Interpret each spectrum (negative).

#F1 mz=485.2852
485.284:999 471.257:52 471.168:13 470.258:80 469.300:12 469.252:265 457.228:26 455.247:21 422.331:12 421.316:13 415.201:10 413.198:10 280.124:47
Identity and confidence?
[M-H]- of C29H43O4P; best candidate, uncertain: CC(C)(C)c1cc2c(c(C(C)(C)C)c1)OP(=O)(O)Oc1c(cc(C(C)(C)C)cc1C(C)(C)C)C2. A better scan would help confirm this. (p = 0.58). RT = 1.9 min CE 20.
Peak formulas, by exact mass: 280.124 C15H21O3P-• | 469.252 C28H38O4P- (loss of CH4) | 485.284 precursor
Chance of each structure for C29H43O4P [M-H]-: CC(C)(C)c1cc2c(c(C(C)(C)C)c1)OP(=O)(O)Oc1c(cc(C(C)(C)C)cc1C(C)(C)C)C2, p=58% | other, p=42%

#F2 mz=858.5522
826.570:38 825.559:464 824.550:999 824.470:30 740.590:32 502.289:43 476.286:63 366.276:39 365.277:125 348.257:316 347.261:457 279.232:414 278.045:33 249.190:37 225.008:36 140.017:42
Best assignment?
Best ion formula, uncertain: C45H81NO12P-. A better scan would help confirm this. RT = 3.1 min CE 20.

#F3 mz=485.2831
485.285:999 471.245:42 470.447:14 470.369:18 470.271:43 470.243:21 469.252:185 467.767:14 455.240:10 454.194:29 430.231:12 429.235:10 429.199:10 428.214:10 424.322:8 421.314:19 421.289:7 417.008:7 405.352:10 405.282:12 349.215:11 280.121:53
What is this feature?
Best ion formula, uncertain: C29H42O4P-. A better scan would help confirm this. RT = 1.8 min CE 20.

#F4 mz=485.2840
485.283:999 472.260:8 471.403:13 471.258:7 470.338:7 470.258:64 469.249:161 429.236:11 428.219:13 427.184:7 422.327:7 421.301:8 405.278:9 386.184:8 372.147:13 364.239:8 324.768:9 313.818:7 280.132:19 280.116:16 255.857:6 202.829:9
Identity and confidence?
Best ion formula, uncertain: C29H42O4P-. A better scan would help confirm this. RT = 1.9 min CE 20.

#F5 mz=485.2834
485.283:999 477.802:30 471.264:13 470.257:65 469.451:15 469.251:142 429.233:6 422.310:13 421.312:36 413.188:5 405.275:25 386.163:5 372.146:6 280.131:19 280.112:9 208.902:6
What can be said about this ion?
Best ion formula, uncertain: C29H42O4P-. (p = 0.61). RT = 1.9 min CE 20.
Peak formulas, by exact mass: 469.251 C28H38O4P- (loss of CH4) | 485.283 precursor
Chance of each structure for C29H43O4P [M-H]-: CC(C)(C)c1cc2c(c(C(C)(C)C)c1)OP(=O)(O)Oc1c(cc(C(C)(C)C)cc1C(C)(C)C)C2, p=20% | other, p=80%

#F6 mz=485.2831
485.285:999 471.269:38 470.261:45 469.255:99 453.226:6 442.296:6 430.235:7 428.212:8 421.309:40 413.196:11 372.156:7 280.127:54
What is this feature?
[M-H]- of C29H43O4P; best candidate, uncertain: CC(C)(C)c1cc2c(c(C(C)(C)C)c1)OP(=O)(O)Oc1c(cc(C(C)(C)C)cc1C(C)(C)C)C2. A better scan would help confirm this. (p = 0.58). RT = 1.8 min CE 20.
Peak formulas, by exact mass: 469.255 C28H38O4P- (loss of CH4) | 471.269 C28H40O4P- (loss of CH2) | 485.285 precursor
Chance of each structure for C29H43O4P [M-H]-: CC(C)(C)c1cc2c(c(C(C)(C)C)c1)OP(=O)(O)Oc1c(cc(C(C)(C)C)cc1C(C)(C)C)C2, p=58% | other, p=42%

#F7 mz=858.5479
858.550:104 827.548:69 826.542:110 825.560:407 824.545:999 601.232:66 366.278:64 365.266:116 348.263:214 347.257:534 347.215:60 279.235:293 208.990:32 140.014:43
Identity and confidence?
Best ion formula, uncertain: C45H81NO12P-. A better scan would help confirm this. RT = 3.1 min CE 20.

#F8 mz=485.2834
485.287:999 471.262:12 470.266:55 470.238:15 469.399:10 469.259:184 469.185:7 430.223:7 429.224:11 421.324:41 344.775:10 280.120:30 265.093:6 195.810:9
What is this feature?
Best ion formula, uncertain: C29H42O4P-. A better scan would help confirm this. RT = 1.8 min CE 20.

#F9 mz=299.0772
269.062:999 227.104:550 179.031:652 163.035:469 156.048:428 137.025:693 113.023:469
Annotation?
Best ion formula, uncertain: C13H15O8-. A better scan would help confirm this. Much of the strong signal is not assigned to this ion. RT = 0.3 min CE 20.

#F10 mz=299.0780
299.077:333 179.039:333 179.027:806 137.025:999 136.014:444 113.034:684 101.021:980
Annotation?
Likely formula C13H16O8 ([M-H]-, ion C13H15O8-). Much of the strong signal is not assigned to this ion. RT = 0.3 min CE 20.

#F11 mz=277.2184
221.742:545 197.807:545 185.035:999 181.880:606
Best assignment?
Best ion formula, uncertain: C18H29O2-. Much of the strong signal is not assigned to this ion. RT = 2.4 min CE 20.

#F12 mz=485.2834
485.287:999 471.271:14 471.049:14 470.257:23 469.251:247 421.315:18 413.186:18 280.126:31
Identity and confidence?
Formula candidates: C31H37N2O3- 0.13. RT = 1.8 min CE 20.

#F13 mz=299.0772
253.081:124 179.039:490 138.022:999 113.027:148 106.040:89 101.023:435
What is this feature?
Best ion formula, uncertain: C13H15O8-. A better scan would help confirm this. Much of the strong signal is not assigned to this ion. RT = 0.3 min CE 20.

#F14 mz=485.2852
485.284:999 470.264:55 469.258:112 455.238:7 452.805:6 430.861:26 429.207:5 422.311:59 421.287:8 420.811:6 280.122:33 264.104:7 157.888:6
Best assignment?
Best ion formula, uncertain: C29H42O4P-. A better scan would help confirm this. RT = 1.9 min CE 20.

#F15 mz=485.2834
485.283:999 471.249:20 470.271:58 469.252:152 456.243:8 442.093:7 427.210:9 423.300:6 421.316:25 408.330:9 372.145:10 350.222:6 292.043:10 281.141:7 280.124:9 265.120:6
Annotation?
[M-H]- of C29H43O4P; best candidate, uncertain: CC(C)(C)c1cc2c(c(C(C)(C)C)c1)OP(=O)(O)Oc1c(cc(C(C)(C)C)cc1C(C)(C)C)C2. A better scan would help confirm this. (p = 0.58). RT = 1.9 min CE 20.
Peak formulas, by exact mass: 469.252 C28H38O4P- (loss of CH4) | 485.283 precursor
Chance of each structure for C29H43O4P [M-H]-: CC(C)(C)c1cc2c(c(C(C)(C)C)c1)OP(=O)(O)Oc1c(cc(C(C)(C)C)cc1C(C)(C)C)C2, p=58% | other, p=42%

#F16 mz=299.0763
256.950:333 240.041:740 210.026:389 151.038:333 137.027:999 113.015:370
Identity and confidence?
Best ion formula, uncertain: C13H15O8-. A better scan would help confirm this. Much of the strong signal is not assigned to this ion. RT = 0.3 min CE 20.

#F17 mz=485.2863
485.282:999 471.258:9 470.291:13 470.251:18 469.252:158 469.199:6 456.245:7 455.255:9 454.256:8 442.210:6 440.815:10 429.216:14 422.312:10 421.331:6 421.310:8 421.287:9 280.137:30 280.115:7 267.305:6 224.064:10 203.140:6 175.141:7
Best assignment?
[M-H]- of C29H43O4P; best candidate, uncertain: CC(C)(C)c1cc2c(c(C(C)(C)C)c1)OP(=O)(O)Oc1c(cc(C(C)(C)C)cc1C(C)(C)C)C2. A better scan would help confirm this. (p = 0.58). RT = 1.8 min CE 20.
Peak formulas, by exact mass: 469.252 C28H38O4P- (loss of CH4) | 485.282 precursor
Chance of each structure for C29H43O4P [M-H]-: CC(C)(C)c1cc2c(c(C(C)(C)C)c1)OP(=O)(O)Oc1c(cc(C(C)(C)C)cc1C(C)(C)C)C2, p=58% | other, p=42%

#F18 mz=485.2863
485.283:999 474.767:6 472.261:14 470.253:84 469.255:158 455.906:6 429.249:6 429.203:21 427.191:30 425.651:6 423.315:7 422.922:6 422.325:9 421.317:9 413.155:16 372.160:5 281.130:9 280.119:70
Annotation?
Best ion formula, uncertain: C29H42O4P-. A better scan would help confirm this. RT = 1.8 min CE 20.

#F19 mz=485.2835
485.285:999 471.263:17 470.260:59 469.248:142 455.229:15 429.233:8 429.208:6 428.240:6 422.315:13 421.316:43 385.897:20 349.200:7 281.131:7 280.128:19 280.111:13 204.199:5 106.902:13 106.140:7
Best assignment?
Best ion formula, uncertain: C29H42O4P-. A better scan would help confirm this. RT = 1.8 min CE 20.

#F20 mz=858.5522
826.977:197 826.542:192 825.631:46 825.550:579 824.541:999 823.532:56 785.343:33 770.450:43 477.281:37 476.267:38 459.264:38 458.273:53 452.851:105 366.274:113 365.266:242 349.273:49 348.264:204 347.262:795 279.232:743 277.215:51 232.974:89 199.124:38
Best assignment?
Best ion formula, uncertain: C45H81NO12P-. A better scan would help confirm this. RT = 3.1 min CE 20.

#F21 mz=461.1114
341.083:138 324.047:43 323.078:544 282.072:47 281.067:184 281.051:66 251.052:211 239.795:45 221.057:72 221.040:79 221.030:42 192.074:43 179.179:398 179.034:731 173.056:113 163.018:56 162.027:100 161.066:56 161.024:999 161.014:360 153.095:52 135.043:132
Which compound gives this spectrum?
Best ion formula, uncertain: C22H21O11-. RT = 0.4 min CE 20.

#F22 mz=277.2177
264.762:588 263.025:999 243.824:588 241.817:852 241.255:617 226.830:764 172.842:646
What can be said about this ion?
Best ion formula, uncertain: C18H29O2-. Much of the strong signal is not assigned to this ion. RT = 2.4 min CE 20.

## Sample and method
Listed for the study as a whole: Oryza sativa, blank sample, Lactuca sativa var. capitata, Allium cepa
Acquired on: Waters Xevo G2 Q-Tof
This injection: growth med: soil (promix and vermiculite); cultivar: Futohetima; tissue: leaf, stem
Study: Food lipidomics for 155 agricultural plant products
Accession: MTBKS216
